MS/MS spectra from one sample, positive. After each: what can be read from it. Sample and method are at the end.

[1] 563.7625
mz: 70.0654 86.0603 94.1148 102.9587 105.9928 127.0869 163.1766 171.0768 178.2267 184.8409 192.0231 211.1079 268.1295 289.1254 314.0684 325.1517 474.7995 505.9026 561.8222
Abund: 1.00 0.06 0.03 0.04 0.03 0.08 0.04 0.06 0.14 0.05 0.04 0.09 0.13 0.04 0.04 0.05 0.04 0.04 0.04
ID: By mass alone: 171.0768 C7H11N2O3+, 127.0869 C6H11N2O+, 86.0603 C4H8NO+, 70.0654 C4H8N+. Commonly read as 70.0654 (proline immonium), though other structures fit. Energy setting: 40.

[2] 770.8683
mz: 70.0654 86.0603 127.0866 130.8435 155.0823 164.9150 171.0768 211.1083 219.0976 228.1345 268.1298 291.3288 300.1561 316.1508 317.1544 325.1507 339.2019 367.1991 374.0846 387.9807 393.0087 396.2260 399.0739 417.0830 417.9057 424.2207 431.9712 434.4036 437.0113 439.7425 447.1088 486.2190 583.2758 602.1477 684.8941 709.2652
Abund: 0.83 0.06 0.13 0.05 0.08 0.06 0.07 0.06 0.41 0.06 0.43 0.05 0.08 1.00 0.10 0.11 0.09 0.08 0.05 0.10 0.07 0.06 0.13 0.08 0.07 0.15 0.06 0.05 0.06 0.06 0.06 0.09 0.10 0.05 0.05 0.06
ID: By mass alone: 171.0768 C7H11N2O3+, 127.0866 C6H11N2O+, 86.0603 C4H8NO+, 70.0654 C4H8N+. Commonly read as 70.0654 (proline immonium), though other structures fit. Energy setting: 30.

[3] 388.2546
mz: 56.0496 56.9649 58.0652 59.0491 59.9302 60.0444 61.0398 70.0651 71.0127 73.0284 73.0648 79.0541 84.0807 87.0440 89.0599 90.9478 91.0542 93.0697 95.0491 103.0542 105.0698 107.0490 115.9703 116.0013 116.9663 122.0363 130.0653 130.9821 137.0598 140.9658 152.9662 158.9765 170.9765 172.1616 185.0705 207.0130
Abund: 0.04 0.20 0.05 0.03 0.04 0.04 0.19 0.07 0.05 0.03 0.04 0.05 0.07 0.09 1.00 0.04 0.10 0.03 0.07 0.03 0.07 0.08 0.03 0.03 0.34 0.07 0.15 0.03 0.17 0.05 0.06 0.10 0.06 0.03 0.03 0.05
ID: [M+NH4]+ of C16H34O9, probably Octaethylene glycol, OCCOCCOCCOCCOCCOCCOCCOCCO. Confidence 0.80. Energy setting: 80.
Structure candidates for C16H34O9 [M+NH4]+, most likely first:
  Octaethylene glycol, OCCOCCOCCOCCOCCOCCOCCOCCO (80%)
  something else (20%)
Fragment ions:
  158.9765 = CH3O9+
  137.0598 = C8H9O2+
  107.0490 = C7H7O+
  105.0698 = C8H9+
  95.0491 = C6H7O+
  91.0542 = C7H7+
  89.0599 = C4H9O2+ (piece *CCOCCO)
  87.0440 = C4H7O2+
  79.0541 = C6H7+
  73.0648 = C4H9O+
  71.0127 = C3H3O2+

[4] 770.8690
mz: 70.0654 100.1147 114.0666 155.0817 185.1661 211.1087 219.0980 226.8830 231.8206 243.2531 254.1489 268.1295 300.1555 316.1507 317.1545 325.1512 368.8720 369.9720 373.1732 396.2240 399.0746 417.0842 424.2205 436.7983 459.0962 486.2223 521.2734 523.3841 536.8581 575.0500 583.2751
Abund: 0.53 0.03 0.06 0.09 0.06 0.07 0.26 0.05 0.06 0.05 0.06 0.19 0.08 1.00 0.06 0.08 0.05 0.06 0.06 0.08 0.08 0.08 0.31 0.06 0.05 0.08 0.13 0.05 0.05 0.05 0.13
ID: By mass alone: 155.0817 C7H11N2O2+, 114.0666 C4H8N3O+, 70.0654 C4H8N+. Commonly read as 70.0654 (proline immonium), though other structures fit. Energy setting: 25.

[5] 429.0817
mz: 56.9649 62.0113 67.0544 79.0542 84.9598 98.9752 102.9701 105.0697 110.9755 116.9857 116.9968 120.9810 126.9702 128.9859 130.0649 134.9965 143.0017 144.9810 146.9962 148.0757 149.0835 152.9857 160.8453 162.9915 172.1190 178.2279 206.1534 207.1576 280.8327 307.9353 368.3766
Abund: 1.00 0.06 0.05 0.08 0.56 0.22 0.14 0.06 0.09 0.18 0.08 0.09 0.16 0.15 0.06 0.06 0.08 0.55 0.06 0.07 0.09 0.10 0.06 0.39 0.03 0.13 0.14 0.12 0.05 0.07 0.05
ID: By mass alone: 130.0649 C9H8N+, 105.0697 C8H9+, 79.0542 C6H7+, 67.0544 C5H7+. Energy setting: 80.

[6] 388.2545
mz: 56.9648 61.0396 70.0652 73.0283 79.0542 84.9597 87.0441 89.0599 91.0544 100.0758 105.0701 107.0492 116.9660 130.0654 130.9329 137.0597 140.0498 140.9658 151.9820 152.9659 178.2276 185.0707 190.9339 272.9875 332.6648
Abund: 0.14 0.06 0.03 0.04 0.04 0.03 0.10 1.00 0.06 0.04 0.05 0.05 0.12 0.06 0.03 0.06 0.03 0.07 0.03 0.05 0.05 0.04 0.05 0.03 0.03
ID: [M+NH4]+ of C16H34O9, probably Octaethylene glycol, OCCOCCOCCOCCOCCOCCOCCOCCO. Confidence 0.80. Energy setting: 80.
Structure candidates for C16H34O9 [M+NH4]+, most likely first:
  Octaethylene glycol, OCCOCCOCCOCCOCCOCCOCCOCCO (80%)
  something else (20%)
Fragment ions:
  137.0597 = C8H9O2+
  107.0492 = C7H7O+
  105.0701 = C8H9+
  91.0544 = C7H7+
  89.0599 = C4H9O2+ (piece *CCOCCO)
  87.0441 = C4H7O2+

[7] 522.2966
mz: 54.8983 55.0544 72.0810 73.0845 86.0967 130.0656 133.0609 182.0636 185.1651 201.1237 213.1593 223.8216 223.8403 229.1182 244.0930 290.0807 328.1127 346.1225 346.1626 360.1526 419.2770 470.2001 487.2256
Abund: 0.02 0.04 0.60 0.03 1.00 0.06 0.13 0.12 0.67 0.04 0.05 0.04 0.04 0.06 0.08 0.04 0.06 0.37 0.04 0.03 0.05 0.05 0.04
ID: By mass alone: 130.0656 C9H8N+, 86.0967 C5H12N+, 72.0810 C4H10N+. Commonly read as 86.0967 (leucine or isoleucine immonium), though other structures fit. Energy setting: 40.

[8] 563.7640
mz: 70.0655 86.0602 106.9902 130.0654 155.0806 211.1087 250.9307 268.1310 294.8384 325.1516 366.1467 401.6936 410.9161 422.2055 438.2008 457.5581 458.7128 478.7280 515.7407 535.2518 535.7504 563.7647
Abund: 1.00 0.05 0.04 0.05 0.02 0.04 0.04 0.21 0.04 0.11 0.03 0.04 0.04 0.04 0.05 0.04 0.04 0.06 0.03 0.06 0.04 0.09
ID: By mass alone: 130.0654 C9H8N+, 86.0602 C4H8NO+, 70.0655 C4H8N+. Commonly read as 70.0655 (proline immonium), though other structures fit. Energy setting: 25.

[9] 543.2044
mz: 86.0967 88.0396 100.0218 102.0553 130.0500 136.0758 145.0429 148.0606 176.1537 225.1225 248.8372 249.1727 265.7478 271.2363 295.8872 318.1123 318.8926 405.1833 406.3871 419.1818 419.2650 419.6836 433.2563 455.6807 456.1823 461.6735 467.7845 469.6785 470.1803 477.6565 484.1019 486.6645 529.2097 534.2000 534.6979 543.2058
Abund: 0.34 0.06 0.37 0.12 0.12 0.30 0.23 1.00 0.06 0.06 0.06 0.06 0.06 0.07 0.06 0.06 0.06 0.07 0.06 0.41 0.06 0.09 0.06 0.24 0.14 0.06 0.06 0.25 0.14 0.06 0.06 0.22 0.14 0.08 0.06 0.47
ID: Tentative composition C21H31N6O11+. Another ion of the same compound would help confirm this. Confidence 0.85. Energy setting: 20.
Fragment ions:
  543.2058 = C21H31N6O11+ precursor
  419.1818 = C19H25N5O6+•
  148.0606 = C5H10NO4+
  136.0758 = C8H10NO+
  130.0500 = C5H8NO3+
  102.0553 = C4H8NO2+
  88.0396 = C3H6NO2+
  86.0967 = C5H12N+

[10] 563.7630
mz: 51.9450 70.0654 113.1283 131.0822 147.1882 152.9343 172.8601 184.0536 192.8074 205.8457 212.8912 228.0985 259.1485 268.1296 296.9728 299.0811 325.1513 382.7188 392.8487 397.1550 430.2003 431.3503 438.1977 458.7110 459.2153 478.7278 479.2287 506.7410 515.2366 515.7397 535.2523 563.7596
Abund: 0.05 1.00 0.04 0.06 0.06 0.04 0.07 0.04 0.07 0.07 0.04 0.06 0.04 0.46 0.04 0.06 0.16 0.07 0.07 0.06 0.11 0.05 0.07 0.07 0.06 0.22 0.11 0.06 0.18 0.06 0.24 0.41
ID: By mass alone: 131.0822 C5H11N2O2+, 70.0654 C4H8N+. Commonly read as 70.0654 (proline immonium), though other structures fit. Energy setting: 15.

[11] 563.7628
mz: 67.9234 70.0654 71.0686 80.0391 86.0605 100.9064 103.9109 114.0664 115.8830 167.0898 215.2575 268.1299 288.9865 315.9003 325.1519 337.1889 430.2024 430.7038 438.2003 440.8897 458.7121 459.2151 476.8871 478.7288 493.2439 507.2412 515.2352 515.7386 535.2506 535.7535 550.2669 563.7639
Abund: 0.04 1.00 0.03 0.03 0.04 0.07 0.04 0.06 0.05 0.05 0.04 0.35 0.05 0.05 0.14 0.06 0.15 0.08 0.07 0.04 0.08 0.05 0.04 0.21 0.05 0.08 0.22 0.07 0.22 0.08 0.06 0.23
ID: By mass alone: 114.0664 C4H8N3O+, 70.0654 C4H8N+. Commonly read as 70.0654 (proline immonium), though other structures fit. Energy setting: 15.

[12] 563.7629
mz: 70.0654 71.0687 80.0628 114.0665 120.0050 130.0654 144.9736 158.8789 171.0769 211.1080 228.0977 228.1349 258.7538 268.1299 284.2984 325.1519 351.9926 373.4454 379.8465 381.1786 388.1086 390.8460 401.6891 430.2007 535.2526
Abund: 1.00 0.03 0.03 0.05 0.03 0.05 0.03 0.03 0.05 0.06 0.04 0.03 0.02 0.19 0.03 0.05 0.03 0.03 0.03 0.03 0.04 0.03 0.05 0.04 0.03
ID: By mass alone: 171.0769 C7H11N2O3+, 130.0654 C9H8N+, 70.0654 C4H8N+. Commonly read as 70.0654 (proline immonium), though other structures fit. Energy setting: 30.

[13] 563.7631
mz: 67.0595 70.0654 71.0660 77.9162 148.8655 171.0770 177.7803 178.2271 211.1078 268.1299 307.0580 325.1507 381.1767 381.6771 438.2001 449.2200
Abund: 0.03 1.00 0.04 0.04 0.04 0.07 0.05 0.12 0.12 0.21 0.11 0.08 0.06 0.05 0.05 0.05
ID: By mass alone: 171.0770 C7H11N2O3+, 70.0654 C4H8N+. Commonly read as 70.0654 (proline immonium), though other structures fit. Energy setting: 30.

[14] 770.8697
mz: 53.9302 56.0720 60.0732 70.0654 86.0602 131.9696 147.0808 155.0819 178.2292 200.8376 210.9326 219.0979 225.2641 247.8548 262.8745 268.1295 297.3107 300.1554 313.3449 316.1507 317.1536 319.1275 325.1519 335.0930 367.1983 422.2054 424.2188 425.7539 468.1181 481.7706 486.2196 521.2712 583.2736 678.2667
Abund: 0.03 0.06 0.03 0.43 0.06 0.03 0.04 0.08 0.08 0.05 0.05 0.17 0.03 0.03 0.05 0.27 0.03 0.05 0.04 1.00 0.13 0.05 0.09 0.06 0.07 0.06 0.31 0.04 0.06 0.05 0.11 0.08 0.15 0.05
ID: By mass alone: 155.0819 C7H11N2O2+, 86.0602 C4H8NO+, 70.0654 C4H8N+. Commonly read as 70.0654 (proline immonium), though other structures fit. Energy setting: 25.

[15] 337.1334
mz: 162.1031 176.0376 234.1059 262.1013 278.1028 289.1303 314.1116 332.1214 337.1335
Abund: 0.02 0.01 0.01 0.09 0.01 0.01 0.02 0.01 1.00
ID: Ion C15H21N4O3S+, likely [M+H]+ of C15H20N4O3S; structure open. Confidence 0.74. Energy setting: 20.
Fragment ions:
  337.1335 = C15H21N4O3S+ precursor
  289.1303 = C14H17N4O3+ loss of CH4S
  262.1013 = C13H16N3OS+ loss of C2H5NO2
  234.1059 = C12H16N3S+
  176.0376 = C6H10NO3S+
  162.1031 = C9H12N3+

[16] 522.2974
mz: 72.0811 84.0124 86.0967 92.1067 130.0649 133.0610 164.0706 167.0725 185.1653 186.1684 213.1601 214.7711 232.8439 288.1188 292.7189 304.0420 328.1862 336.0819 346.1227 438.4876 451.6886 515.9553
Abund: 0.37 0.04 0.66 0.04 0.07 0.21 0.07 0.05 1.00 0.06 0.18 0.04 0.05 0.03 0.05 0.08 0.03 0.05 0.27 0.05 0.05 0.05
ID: By mass alone: 130.0649 C9H8N+, 86.0967 C5H12N+, 72.0811 C4H10N+. Commonly read as 86.0967 (leucine or isoleucine immonium), though other structures fit. Energy setting: 30.

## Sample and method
Source given for the study: Homo sapiens
Dataset: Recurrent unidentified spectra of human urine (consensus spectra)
